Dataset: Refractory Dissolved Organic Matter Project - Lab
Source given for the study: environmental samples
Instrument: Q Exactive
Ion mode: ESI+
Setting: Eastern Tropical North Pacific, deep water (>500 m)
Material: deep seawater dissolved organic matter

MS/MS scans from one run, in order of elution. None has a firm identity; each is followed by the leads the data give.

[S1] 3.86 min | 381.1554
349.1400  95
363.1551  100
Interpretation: Tentative composition C19H25O8+. This scan alone may not settle the call.

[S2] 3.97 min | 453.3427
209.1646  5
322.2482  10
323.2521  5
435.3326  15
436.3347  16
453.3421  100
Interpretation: The ion is C24H45N4O4+.
Fragment ions: 209.1646 C12H21N2O+; 322.2482 C18H32N3O2+ loss of C6H13NO2; 435.3326 C24H43N4O3+ loss of H2O; 453.3421 precursor

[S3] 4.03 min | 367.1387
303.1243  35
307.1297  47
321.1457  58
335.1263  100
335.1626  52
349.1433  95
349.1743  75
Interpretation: Likely metal adduct ion.

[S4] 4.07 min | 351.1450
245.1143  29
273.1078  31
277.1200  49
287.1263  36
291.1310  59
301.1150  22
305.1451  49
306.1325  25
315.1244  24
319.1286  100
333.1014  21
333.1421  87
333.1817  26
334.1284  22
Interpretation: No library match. No formula scored well. Precursor loses 2 H2O to 315.1244.

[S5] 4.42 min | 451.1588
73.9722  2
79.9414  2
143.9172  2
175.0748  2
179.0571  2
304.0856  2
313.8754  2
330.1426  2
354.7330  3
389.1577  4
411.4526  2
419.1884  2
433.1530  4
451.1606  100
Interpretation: The ion is C22H27O10+. This scan alone may not settle the call.

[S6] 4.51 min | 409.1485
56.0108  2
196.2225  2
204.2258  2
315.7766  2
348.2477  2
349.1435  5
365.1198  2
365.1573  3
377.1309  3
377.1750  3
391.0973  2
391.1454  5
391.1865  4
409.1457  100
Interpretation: The ion is C20H25O9+. This scan alone may not settle the call.

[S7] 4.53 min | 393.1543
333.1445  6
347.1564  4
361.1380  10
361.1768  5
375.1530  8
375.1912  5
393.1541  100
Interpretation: The ion is C20H25O8+. This scan alone may not settle the call.

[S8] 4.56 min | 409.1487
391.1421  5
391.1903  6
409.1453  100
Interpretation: Tentative composition C20H25O9+. This scan alone may not settle the call.

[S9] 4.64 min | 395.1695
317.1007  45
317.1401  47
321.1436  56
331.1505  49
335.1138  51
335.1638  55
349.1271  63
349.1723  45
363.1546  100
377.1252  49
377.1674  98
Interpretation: The ion is C20H27O8+. This scan alone may not settle the call.

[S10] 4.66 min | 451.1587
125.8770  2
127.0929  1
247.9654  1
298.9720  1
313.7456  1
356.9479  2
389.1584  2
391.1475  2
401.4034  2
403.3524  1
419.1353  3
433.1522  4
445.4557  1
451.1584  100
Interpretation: The ion is C22H27O10+. This scan alone may not settle the call.

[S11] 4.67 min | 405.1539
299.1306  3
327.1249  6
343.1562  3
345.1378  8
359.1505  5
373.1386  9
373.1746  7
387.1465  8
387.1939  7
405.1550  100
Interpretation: Tentative composition C21H25O8+. This scan alone may not settle the call.

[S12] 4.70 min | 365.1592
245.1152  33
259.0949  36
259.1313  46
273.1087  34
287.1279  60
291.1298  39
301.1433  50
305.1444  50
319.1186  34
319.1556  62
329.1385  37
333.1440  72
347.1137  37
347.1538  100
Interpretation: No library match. No formula scored well. Precursor loses 2 H2O to 329.1385, CH2O2 + H2O to 301.1433.

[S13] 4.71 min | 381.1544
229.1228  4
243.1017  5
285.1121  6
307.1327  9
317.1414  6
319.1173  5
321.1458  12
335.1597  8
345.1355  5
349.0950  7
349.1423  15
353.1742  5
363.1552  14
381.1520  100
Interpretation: Tentative composition C19H25O8+. This scan alone may not settle the call.

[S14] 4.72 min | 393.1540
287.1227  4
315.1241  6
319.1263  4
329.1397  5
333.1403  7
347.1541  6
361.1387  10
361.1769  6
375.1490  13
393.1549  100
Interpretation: The ion is C20H25O8+. This scan alone may not settle the call.

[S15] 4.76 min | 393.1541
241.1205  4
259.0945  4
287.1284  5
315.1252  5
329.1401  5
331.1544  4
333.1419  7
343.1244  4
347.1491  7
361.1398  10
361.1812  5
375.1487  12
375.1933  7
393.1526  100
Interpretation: The ion is C20H25O8+. This scan alone may not settle the call.

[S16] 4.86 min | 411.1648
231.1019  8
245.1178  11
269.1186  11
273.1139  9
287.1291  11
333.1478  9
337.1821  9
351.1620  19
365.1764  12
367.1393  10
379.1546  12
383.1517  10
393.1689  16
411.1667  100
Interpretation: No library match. No formula scored well. Precursor loses C6H12O6 to 231.1019.

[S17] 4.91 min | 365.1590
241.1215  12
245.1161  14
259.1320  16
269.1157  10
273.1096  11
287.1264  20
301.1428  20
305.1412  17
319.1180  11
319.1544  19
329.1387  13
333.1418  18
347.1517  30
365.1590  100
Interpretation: Likely formula C19H24O7 ([M+H]+, ion C19H25O7+).
Fragment ions: 241.1215 C16H17O2+ loss of C3H8O5; 245.1161 C15H17O3+ loss of C4H8O4; 259.1320 C16H19O3+ loss of C3H6O4; 269.1157 C17H17O3+ loss of C2H8O4; 287.1264 C17H19O4+ loss of C2H6O3; 301.1428 C18H21O4+ loss of CH2O2 + H2O; 365.1590 precursor

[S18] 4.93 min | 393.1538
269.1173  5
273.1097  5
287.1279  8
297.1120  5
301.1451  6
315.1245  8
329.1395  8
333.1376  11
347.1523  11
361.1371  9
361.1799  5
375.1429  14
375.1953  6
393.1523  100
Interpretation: The ion is C20H25O8+. This scan alone may not settle the call.

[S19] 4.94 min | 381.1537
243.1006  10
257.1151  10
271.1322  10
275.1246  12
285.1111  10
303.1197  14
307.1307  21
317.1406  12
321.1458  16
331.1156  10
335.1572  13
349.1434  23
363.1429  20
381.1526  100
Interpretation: Likely formula C19H24O8 ([M+H]+, ion C19H25O8+).

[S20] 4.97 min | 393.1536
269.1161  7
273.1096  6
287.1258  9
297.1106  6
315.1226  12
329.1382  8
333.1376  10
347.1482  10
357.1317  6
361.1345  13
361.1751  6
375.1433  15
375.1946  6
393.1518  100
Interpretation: Likely formula C20H24O8 ([M+H]+, ion C20H25O8+).
Fragment ions: 269.1161 C17H17O3+ loss of C3H8O5; 287.1258 C17H19O4+ loss of C3H6O4; 297.1106 C18H17O4+ loss of C2H8O4; 315.1226 C18H19O5+ loss of C2H6O3; 329.1382 C19H21O5+ loss of CH2O2 + H2O; 347.1482 C19H23O6+ loss of CH2O2; 357.1317 C20H21O6+ loss of 2 H2O; 375.1433 C20H23O7+ loss of H2O; 393.1518 precursor

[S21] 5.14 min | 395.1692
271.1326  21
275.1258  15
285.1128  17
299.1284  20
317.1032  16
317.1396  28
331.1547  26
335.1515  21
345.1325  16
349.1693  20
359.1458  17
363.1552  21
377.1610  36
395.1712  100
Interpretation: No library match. No formula scored well.

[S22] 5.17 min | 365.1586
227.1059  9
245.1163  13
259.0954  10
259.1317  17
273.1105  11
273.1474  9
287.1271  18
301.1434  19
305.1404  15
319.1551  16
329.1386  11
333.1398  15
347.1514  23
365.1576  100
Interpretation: Likely formula C19H24O7 ([M+H]+, ion C19H25O7+).
Fragment ions: 227.1059 C15H15O2+ loss of C4H10O5; 245.1163 C15H17O3+ loss of C4H8O4; 259.0954 C15H15O4+ loss of C4H10O3; 259.1317 C16H19O3+ loss of C3H6O4; 273.1105 C16H17O4+ loss of C3H8O3; 273.1474 C17H21O3+ loss of C2H4O4; 287.1271 C17H19O4+ loss of C2H6O3; 301.1434 C18H21O4+ loss of CH2O2 + H2O; 365.1576 precursor

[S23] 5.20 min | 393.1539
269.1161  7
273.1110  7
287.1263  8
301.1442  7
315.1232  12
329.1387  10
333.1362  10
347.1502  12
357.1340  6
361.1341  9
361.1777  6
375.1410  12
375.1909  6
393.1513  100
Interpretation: The ion is C20H25O8+. This scan alone may not settle the call.

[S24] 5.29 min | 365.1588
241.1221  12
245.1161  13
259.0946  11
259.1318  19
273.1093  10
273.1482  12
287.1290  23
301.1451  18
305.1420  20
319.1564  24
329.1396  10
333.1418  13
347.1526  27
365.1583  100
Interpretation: Likely formula C19H24O7 ([M+H]+, ion C19H25O7+).

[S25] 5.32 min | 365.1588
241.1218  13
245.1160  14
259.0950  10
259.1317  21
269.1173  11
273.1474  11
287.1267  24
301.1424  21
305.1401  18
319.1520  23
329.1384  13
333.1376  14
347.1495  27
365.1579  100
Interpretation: Likely formula C19H24O7 ([M+H]+, ion C19H25O7+).
Fragment ions: 241.1218 C16H17O2+ loss of C3H8O5; 245.1160 C15H17O3+ loss of C4H8O4; 259.0950 C15H15O4+ loss of C4H10O3; 259.1317 C16H19O3+ loss of C3H6O4; 273.1474 C17H21O3+ loss of C2H4O4; 287.1267 C17H19O4+ loss of C2H6O3; 301.1424 C18H21O4+ loss of CH2O2 + H2O; 319.1520 C18H23O5+ loss of CH2O2; 329.1384 C19H21O5+ loss of 2 H2O; 365.1579 precursor

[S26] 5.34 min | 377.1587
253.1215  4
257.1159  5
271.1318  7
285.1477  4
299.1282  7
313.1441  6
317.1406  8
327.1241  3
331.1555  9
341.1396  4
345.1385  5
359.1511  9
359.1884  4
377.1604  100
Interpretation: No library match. No formula scored well.

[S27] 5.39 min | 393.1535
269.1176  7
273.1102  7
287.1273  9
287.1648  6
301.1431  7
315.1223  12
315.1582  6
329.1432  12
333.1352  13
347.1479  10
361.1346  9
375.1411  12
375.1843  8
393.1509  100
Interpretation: The ion is C20H25O8+. This scan alone may not settle the call.

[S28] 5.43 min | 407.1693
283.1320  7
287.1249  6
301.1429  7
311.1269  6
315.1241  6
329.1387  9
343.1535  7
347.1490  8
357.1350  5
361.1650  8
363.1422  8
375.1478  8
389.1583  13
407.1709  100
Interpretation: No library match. Candidate ion formulas, none certain: C22H23N4O4+, score 0.14. Precursor loses H2O to 389.1583, CH2O2 + H2O to 343.1535.

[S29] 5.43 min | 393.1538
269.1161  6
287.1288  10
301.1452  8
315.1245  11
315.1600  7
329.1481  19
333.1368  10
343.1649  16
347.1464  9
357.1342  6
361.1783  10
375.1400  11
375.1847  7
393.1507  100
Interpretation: Likely formula C20H24O8 ([M+H]+, ion C20H25O8+).
